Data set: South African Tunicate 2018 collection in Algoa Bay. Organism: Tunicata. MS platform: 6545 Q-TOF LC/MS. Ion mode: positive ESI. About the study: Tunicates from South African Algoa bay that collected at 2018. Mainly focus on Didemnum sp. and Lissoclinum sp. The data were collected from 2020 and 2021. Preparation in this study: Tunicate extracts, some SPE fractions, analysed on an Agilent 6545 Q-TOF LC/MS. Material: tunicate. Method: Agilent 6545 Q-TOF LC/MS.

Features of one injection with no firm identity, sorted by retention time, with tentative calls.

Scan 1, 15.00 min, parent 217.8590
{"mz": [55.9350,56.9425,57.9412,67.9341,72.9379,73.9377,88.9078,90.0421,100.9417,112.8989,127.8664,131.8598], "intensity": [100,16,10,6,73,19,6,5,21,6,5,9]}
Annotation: Likely inorganic or metal-containing ion. (p = 0.80)

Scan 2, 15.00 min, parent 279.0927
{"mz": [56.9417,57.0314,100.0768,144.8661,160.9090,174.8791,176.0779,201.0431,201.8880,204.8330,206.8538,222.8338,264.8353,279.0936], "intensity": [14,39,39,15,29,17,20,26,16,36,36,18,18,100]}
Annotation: Best ion formula, uncertain: C18H16OP+. Much of the strong signal is not assigned to this ion.

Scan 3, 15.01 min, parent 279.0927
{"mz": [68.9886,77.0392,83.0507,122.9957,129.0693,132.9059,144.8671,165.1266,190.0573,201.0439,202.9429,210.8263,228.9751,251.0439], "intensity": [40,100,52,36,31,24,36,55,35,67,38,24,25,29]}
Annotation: Composition C18H16OP+; not identified further. Much of the strong signal is not assigned to this ion.

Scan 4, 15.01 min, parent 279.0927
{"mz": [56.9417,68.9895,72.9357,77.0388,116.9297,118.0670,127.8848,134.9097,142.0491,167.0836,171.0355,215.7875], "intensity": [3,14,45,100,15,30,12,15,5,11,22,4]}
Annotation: Best ion formula, uncertain: C18H16OP+.

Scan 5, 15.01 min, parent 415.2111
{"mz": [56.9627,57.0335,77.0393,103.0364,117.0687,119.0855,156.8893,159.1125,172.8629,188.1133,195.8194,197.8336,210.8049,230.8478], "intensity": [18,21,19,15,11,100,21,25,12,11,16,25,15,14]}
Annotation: Best ion formula, uncertain: C24H31O6+. Much of the strong signal is not assigned to this ion.

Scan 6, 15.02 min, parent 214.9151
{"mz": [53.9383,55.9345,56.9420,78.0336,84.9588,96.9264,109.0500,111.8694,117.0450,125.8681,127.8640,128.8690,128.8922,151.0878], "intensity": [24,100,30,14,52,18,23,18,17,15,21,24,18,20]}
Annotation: Likely inorganic or metal-containing ion. (p = 0.65)

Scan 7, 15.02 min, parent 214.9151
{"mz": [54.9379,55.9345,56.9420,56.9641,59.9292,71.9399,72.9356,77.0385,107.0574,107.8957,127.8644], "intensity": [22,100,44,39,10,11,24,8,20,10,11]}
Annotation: Likely inorganic or metal-containing ion. (p = 0.80)

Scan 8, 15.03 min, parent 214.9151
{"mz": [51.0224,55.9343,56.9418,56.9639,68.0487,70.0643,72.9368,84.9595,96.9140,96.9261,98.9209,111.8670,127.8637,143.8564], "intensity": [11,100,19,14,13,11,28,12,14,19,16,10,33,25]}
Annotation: Likely inorganic or metal-containing ion. (p = 0.65)

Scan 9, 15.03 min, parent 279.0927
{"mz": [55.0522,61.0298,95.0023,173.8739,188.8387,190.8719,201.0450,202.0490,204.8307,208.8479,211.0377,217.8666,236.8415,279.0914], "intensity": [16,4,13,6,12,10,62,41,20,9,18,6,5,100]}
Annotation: Composition C18H16OP+; not identified further.

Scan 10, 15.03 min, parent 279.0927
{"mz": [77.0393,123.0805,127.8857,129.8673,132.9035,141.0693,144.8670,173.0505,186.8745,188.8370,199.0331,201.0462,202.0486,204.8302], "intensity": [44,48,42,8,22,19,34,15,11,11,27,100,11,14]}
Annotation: [M+H]+ of C18H15OP, probably Triphenylphosphine oxide, O=P(c1ccccc1)(c1ccccc1)c1ccccc1.

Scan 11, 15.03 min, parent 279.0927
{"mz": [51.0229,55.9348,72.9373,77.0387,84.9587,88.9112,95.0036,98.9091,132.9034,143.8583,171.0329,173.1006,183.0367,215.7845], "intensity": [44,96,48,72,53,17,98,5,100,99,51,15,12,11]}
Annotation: Best ion formula, uncertain: C18H16OP+. Much of the strong signal is not assigned to this ion.

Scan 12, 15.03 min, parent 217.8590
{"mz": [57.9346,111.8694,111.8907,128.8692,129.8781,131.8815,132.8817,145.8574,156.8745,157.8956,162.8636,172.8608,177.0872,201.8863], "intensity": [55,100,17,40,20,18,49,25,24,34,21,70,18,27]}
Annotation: Likely inorganic or metal-containing ion. (p = 0.65)

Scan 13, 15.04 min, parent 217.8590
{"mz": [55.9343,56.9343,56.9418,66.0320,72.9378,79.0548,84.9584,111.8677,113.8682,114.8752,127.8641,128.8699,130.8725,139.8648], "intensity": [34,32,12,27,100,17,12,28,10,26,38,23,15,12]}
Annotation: Likely inorganic or metal-containing ion. (p = 0.80)

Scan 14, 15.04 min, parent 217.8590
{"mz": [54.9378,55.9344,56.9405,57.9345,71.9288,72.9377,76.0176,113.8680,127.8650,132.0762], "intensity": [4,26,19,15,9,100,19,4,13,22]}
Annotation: Likely inorganic or metal-containing ion. (p = 0.80)

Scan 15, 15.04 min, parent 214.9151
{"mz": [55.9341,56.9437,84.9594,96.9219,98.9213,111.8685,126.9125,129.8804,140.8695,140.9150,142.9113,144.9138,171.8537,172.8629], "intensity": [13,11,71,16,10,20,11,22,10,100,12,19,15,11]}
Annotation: Likely inorganic or metal-containing ion. (p = 0.65)

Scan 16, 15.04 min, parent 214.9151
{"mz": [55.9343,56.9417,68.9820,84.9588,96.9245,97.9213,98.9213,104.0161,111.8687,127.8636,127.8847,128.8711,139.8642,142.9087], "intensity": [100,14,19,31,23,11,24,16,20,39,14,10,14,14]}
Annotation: Likely inorganic or metal-containing ion. (p = 0.80)

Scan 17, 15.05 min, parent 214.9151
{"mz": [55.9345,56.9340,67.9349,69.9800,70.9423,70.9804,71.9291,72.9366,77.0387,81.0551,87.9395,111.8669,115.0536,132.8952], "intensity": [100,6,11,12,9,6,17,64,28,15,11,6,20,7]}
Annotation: Likely inorganic or metal-containing ion. (p = 0.65)

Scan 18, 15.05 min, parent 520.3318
{"mz": [87.0433,89.0586,133.0853,203.9502,214.8257,256.8315,285.7733,302.8251,314.7536,318.7914,341.7356,356.9462,383.7379,386.7170], "intensity": [30,100,26,10,11,8,16,7,31,13,11,24,10,8], "annotation": ["C4H7O2+","C4H9O2+ (piece *CCOCCO)","C6H13O3+ (piece *CCOCCOCCO)","","","","","","","","","","",""]}
Annotation: [M+NH4]+ of C22H46O12, probably undecaethylene glycol, OCCOCCOCCOCCOCCOCCOCCOCCOCCOCCOCCO. Class: Organooxygen compounds. (p = 0.83).
Chance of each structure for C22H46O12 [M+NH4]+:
undecaethylene glycol, OCCOCCOCCOCCOCCOCCOCCOCCOCCOCCOCCO, p=0.83
none of these, p=0.17

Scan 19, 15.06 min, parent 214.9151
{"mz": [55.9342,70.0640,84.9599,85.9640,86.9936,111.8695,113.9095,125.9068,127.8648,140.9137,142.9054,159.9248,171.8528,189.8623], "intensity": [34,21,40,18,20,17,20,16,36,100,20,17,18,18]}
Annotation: Likely inorganic or metal-containing ion. (p = 0.65)

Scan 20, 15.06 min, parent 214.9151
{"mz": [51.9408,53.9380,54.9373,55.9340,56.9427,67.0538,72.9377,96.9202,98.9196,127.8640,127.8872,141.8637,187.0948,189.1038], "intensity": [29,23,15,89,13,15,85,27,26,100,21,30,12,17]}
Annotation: Likely inorganic or metal-containing ion. (p = 0.65)

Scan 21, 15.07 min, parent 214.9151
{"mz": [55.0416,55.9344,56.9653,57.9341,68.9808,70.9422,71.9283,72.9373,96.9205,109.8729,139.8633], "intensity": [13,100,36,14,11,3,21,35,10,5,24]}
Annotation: Likely inorganic or metal-containing ion. (p = 0.80)

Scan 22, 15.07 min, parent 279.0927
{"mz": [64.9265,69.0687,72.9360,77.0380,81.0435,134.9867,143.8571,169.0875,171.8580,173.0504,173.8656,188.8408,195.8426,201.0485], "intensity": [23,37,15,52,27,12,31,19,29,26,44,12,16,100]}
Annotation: Best ion formula, uncertain: C18H16OP+. Much of the strong signal is not assigned to this ion.

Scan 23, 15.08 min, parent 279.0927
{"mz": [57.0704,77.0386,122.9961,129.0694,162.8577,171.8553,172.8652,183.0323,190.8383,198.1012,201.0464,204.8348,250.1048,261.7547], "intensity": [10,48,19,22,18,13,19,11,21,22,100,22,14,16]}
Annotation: Tentatively Triphenylphosphine oxide, O=P(c1ccccc1)(c1ccccc1)c1ccccc1 (C18H15OP, [M+H]+).

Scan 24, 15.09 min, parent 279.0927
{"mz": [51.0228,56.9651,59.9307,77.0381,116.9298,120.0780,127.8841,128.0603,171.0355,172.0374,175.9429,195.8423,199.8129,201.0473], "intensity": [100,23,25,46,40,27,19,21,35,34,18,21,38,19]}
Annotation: Best ion formula, uncertain: C18H16OP+. Much of the strong signal is not assigned to this ion.

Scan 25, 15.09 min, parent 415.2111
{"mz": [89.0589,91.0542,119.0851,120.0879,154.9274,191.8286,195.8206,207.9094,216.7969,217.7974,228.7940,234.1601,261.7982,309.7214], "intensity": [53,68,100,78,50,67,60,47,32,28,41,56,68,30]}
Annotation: Tentatively Schizandrin, COc1cc2c(c(OC)c1OC)-c1c(cc(OC)c(OC)c1OC)CC(C)(O)C(C)C2 (C24H32O7, [M+H-H2O]+). Much of the strong signal is not assigned to this ion.

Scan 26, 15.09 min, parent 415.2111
{"mz": [56.9659,84.9591,90.0470,91.0539,100.9027,104.0621,119.0851,120.0887,181.8656,183.8705,212.8234,237.1355,260.7559,409.9088], "intensity": [25,27,30,51,12,38,100,12,10,12,18,9,11,15], "annotation": ["","","C7H6+•","C7H7+","","C8H8+•","C9H11+","","","","","","",""]}
Annotation: Best ion formula, uncertain: C24H31O6+. (p = 0.87).
Chance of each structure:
Schizandrin, COc1cc2c(c(OC)c1OC)-c1c(cc(OC)c(OC)c1OC)CC(C)(O)C(C)C2 as [M+H-H2O]+, p=0.30
Dimethyldibenzylidene sorbitol, Cc1ccc(C2OC3COC(c4ccc(C)c(C)c4)OC3C(C(O)CO)O2)cc1C as [M+H]+, p=0.09
CCc1ccc(C2OC3COC(c4ccc(CC)cc4)OC3C(C(O)CO)O2)cc1 as [M+H]+, p=0.04
none of these, p=0.57

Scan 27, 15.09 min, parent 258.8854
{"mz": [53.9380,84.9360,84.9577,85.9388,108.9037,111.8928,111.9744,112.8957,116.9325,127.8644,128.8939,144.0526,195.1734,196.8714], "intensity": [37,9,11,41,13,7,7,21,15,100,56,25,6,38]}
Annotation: Likely inorganic or metal-containing ion. (p = 0.65)

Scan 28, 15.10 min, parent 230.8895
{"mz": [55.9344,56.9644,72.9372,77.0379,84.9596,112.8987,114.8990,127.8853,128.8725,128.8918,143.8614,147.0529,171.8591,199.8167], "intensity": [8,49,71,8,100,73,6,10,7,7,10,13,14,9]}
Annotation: Likely inorganic or metal-containing ion. (p = 0.80)

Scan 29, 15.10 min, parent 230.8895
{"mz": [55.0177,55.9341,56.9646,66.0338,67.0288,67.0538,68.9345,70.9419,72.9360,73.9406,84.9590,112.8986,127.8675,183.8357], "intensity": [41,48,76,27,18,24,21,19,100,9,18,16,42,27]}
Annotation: Likely inorganic or metal-containing ion. (p = 0.65)
